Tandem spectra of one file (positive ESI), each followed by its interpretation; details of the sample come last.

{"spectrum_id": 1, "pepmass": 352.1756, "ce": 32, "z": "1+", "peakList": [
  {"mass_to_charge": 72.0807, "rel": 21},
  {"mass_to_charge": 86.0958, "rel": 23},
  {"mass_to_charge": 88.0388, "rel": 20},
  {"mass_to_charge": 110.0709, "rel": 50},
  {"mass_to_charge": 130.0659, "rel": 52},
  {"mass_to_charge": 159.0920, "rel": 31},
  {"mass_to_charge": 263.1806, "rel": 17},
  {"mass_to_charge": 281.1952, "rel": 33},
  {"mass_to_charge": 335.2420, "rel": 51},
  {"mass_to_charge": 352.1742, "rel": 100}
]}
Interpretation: Small ions: 159.0920 C10H11N2+, 110.0709 C5H8N3+, 88.0388 C3H6NO2+, 72.0807 C4H10N+. Formula: undetermined. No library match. Retention 397 s.

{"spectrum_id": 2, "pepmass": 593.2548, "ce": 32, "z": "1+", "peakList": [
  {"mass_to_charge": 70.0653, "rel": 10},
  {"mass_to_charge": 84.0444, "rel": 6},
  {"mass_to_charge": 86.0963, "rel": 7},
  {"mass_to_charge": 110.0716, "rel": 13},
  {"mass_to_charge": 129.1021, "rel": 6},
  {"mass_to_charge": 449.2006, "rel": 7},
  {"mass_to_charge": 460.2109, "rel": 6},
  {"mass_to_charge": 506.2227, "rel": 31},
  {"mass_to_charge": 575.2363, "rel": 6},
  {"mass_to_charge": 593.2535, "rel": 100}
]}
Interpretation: Small ions: 129.1021 C6H13N2O+, 110.0716 C5H8N3+, 86.0963 C5H12N+, 84.0444 C4H6NO+, 70.0653 C4H8N+. Formula: undetermined. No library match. Retention 400 s.

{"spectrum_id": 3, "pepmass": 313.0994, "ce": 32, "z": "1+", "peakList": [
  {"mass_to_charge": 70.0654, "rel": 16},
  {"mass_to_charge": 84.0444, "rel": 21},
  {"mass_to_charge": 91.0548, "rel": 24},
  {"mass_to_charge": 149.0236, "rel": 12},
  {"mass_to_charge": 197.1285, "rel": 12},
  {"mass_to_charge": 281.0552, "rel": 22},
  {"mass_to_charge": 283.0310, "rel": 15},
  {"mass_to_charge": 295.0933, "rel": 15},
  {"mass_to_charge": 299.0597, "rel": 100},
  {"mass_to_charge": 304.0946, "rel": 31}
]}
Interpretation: Small ions: 91.0548 C7H7+, 84.0444 C4H6NO+, 70.0654 C4H8N+. Formula: undetermined. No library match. The spectrum may be mixed. Retention 400 s.

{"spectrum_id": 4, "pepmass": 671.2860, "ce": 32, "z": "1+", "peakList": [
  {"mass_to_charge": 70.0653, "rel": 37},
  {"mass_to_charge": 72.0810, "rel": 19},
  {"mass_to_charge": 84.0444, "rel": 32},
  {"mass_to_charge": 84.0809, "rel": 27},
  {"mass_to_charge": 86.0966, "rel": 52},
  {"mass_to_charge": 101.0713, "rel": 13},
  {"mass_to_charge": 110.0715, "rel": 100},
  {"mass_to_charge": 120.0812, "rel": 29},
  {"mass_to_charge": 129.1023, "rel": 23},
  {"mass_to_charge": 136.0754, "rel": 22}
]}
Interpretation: Small ions: 120.0812 C8H10N+, 110.0715 C5H8N3+, 86.0966 C5H12N+, 84.0444 C4H6NO+, 70.0653 C4H8N+. Formula: undetermined. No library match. The spectrum may be mixed. Retention 402 s.

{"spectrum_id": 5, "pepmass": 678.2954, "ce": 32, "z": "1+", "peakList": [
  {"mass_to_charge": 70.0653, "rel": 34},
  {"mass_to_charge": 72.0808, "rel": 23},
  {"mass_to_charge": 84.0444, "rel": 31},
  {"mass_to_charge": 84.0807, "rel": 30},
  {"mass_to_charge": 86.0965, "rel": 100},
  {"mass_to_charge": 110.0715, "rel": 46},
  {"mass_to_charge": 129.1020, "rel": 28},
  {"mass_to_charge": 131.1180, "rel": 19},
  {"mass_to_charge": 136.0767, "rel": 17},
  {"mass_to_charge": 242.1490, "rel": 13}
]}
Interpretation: Small ions: 110.0715 C5H8N3+, 86.0965 C5H12N+, 84.0807 C5H10N+, 84.0444 C4H6NO+, 70.0653 C4H8N+. Formula: undetermined. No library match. Retention 402 s.

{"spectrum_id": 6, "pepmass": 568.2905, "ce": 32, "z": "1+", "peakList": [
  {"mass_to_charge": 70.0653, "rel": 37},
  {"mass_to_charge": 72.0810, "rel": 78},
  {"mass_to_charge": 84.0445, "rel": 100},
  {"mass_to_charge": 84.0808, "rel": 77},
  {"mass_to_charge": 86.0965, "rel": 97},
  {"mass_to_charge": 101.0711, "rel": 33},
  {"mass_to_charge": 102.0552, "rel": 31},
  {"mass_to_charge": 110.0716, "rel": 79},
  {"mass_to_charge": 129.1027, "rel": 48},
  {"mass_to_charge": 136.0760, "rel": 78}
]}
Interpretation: Small ions: 136.0760 C8H10NO+, 110.0716 C5H8N3+, 86.0965 C5H12N+, 84.0445 C4H6NO+, 72.0810 C4H10N+. Formula: undetermined. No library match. Retention 403 s.

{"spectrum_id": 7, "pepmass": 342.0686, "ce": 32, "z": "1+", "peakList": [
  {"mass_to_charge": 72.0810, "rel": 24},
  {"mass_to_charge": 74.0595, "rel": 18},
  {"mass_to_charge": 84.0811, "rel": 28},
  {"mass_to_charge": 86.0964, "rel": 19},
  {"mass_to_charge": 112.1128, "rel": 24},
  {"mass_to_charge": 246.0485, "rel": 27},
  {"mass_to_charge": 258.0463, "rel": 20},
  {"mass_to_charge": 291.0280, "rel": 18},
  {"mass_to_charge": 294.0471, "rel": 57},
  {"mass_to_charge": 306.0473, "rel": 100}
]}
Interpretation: Losses from the precursor: 2 H2O to 306.0473. Small ions: 86.0964 C5H12N+, 84.0811 C5H10N+, 74.0595 C3H8NO+, 72.0810 C4H10N+. Formula: undetermined. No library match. Retention 403 s.

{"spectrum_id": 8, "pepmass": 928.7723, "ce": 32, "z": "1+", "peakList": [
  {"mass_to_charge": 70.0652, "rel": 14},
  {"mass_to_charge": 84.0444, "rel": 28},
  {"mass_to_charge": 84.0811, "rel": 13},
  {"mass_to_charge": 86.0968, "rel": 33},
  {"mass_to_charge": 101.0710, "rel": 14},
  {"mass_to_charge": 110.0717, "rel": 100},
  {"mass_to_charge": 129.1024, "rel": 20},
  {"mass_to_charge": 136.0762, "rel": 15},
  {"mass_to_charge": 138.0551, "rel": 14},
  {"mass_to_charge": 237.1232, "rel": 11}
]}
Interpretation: Small ions: 136.0762 C8H10NO+, 129.1024 C6H13N2O+, 110.0717 C5H8N3+, 86.0968 C5H12N+, 84.0444 C4H6NO+. Formula: undetermined. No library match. The spectrum may be mixed. Retention 404 s.

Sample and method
Source: Homo sapiens
Acquired on: Thermo Q Exactive HF-X Orbitrap
Birth outcome: Live birth
Clinical group: normal semen quality
Material: seminal plasma
Sample: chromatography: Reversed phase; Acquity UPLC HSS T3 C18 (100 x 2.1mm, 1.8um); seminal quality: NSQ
Project: Sperm Environmental Epigenetics and Development Study (SEEDS)
Accession: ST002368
